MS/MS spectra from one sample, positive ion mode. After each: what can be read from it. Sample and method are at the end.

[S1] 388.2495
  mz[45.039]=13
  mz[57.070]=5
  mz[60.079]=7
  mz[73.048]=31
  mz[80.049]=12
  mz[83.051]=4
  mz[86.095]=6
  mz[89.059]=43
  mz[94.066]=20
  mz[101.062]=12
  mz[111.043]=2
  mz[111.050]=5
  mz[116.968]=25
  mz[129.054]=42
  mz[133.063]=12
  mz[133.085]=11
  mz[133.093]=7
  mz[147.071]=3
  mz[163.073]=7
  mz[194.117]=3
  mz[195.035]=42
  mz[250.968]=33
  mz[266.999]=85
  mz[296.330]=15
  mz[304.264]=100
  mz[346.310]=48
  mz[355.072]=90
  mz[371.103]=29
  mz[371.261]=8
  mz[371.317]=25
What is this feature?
By mass alone: 94.066 C6H8N+, 89.059 C4H9O2+, 86.095 C5H12N+, 60.079 C3H10N+. No confident formula. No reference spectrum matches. Eluted at 755 s.

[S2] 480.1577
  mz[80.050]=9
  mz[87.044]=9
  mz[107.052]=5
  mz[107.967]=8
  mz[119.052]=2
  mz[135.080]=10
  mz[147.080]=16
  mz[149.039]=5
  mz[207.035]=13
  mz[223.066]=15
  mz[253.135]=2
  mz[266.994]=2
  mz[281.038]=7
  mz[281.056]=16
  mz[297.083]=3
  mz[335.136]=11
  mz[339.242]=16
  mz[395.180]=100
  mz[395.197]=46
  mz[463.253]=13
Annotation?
By mass alone: 87.044 C4H7O2+, 80.050 C5H6N+. No confident formula. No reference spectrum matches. Eluted at 735 s.

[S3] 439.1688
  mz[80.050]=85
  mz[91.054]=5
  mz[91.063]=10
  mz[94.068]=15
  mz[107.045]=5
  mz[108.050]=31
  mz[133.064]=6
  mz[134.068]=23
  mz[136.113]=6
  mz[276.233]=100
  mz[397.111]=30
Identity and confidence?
By mass alone: 136.113 C9H14N+, 80.050 C5H6N+. No confident formula. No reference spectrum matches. Eluted at 715 s.

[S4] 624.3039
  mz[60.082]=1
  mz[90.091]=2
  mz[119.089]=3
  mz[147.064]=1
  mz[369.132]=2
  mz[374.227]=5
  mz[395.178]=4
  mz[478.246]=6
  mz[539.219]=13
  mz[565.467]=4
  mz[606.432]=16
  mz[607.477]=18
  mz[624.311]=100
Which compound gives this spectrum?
Mass differences fit C6H10O4 to 478.246. By mass alone: 90.091 C4H12NO+. No confident formula. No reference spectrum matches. Eluted at 717 s.

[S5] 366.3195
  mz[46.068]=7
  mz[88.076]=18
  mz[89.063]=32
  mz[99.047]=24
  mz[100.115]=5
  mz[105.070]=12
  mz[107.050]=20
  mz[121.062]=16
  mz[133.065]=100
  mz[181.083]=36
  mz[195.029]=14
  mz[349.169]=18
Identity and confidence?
By mass alone: 105.070 C8H9+, 88.076 C4H10NO+. No confident formula. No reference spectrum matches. Eluted at 716 s.

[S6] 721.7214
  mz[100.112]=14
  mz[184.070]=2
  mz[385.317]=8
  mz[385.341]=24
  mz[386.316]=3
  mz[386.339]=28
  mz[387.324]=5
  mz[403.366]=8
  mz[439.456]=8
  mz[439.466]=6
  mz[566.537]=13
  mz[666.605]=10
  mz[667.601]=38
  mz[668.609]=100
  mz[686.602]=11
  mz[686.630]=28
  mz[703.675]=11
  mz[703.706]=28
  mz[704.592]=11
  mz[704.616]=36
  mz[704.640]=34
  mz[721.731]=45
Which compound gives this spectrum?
Mass differences fit H2O to 703.706. By mass alone: 100.112 C6H14N+. No confident formula. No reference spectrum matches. Eluted at 686 s.

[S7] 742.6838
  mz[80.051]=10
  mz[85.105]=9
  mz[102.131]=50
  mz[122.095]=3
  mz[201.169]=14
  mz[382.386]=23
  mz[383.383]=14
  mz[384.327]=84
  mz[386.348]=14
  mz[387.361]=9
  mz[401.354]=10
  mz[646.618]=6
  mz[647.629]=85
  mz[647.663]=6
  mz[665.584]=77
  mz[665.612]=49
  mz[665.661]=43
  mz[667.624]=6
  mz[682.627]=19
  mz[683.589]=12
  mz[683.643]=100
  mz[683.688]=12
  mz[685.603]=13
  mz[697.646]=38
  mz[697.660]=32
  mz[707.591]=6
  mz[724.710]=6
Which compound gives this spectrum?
Mass differences fit CH3NO to 697.660. By mass alone: 80.051 C5H6N+. No confident formula. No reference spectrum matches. Eluted at 716 s.

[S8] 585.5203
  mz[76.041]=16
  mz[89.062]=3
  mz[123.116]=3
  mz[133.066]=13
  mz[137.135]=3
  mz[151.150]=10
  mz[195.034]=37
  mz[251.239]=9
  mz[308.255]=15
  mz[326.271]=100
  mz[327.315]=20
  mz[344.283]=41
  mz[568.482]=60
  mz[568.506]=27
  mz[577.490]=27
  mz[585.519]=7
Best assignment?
Likely formula C34H65NO5 ([M+NH4]+, ion C34H69N2O5+). Confidence 0.80. Eluted at 669 s.
Annotated peaks: 76.041: C2H6NO2+ | 133.066: C9H9O+ | 151.150: C11H19+ | 251.239: C17H31O+ | 326.271: C19H36NO3+ | 344.283: C19H38NO4+ | 585.519: precursor
Chance of each structure for C34H65NO5 [M+NH4]+: CCCCCCCCCCCCCCC(CC(=O)NCC(=O)O)OC(=O)CCCCCCCCCCCC(C)C: 0.16 | CC(C)CCCCCCCCCCCC(=O)OC(CCCCCCCCCCCC(C)C)CC(=O)NCC(=O)O: 0.11 | none of these: 0.73

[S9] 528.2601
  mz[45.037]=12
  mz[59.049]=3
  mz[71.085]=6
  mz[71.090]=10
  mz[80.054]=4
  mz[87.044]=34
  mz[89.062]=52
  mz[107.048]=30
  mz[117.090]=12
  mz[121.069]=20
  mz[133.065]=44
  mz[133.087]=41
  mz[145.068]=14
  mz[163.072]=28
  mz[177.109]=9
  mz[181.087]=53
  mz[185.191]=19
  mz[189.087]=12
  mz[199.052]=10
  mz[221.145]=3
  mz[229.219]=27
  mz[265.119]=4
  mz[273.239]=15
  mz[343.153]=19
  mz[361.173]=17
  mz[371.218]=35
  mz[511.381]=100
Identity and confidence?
By mass alone: 87.044 C4H7O2+, 71.085 C5H11+. No confident formula. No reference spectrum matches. Eluted at 732 s.

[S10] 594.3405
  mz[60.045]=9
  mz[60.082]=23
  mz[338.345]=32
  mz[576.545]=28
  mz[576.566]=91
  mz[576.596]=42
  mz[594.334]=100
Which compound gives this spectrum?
By mass alone: 60.082 C3H10N+, 60.045 C2H6NO+. No confident formula. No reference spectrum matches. Eluted at 716 s.

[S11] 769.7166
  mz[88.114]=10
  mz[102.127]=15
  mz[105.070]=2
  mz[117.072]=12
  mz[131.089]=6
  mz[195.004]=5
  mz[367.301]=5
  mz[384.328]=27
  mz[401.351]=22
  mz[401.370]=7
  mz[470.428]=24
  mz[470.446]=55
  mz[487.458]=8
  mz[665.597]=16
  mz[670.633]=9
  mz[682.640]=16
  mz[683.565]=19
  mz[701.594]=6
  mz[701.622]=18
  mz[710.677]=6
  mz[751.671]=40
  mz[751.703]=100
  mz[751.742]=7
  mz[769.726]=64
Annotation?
Mass differences fit H2O to 751.703. By mass alone: 102.127 C6H16N+. No confident formula. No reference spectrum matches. Eluted at 714 s.

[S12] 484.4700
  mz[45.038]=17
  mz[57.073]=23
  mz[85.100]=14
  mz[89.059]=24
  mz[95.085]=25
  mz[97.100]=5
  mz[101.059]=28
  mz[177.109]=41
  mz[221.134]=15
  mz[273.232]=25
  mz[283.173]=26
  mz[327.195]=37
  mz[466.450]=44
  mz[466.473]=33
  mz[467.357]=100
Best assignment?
By mass alone: 97.100 C7H13+, 89.059 C4H9O2+, 85.100 C6H13+. No confident formula. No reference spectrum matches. Eluted at 713 s.

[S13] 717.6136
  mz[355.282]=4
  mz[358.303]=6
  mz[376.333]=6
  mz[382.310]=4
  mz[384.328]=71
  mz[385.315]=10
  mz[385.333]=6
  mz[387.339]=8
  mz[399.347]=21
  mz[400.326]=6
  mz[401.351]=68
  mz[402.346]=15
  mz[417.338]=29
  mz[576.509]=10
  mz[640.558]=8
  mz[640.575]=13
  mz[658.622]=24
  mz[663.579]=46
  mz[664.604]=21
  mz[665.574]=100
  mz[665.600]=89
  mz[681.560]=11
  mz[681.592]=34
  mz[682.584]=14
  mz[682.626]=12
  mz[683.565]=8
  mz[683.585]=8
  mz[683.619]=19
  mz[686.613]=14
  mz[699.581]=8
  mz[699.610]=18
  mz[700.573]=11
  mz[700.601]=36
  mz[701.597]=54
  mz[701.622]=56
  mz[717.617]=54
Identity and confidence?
Mass differences fit 2 H2O to 681.592, 3 H2O to 663.579. No confident formula. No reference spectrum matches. Eluted at 667 s.

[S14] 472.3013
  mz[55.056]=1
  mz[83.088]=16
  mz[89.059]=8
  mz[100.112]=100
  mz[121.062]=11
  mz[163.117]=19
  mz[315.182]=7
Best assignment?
By mass alone: 100.112 C6H14N+, 89.059 C4H9O2+. No confident formula. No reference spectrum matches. Eluted at 698 s.

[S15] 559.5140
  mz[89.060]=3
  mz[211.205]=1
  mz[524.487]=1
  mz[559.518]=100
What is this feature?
[M+Na]+ of C34H68N2O2; a weak lead is N-[2-(hexadecanoylamino)ethyl]hexadecanamide, CCCCCCCCCCCCCCCC(=O)NCCNC(=O)CCCCCCCCCCCCCCC or something close to it. This ion alone may not settle the call. Confidence 0.68. Eluted at 691 s.
Annotated peaks: 211.205: C14H27O+ | 559.518: precursor

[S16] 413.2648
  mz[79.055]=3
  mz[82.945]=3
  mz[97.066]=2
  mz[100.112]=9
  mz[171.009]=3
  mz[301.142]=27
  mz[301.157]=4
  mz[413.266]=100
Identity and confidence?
[M+Na]+ of C24H38O4; a weak lead is Dioctyl Phthalate, CCCCCCCCOC(=O)c1ccccc1C(=O)OCCCCCCCC or something close to it. Likely class: Benzene and substituted derivatives. Confidence 0.52. Eluted at 760 s.
Annotated peaks: 79.055: C6H7+ | 97.066: C6H9O+ | 301.142: C16H22NaO4+ (C8H16 lost) | 413.266: precursor
Chance of each structure for C24H38O4 [M+Na]+: Dioctyl Phthalate, CCCCCCCCOC(=O)c1ccccc1C(=O)OCCCCCCCC: 0.52 | none of these: 0.48

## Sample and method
Source given for the study: unidentified soil organisms
Mass spectrometer: TripleTOF 5600
Study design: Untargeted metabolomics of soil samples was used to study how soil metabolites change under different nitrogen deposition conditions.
Material: soil
Method: positive mode, TripleTOF 5600
Title: Nitrogen deposition soil samples
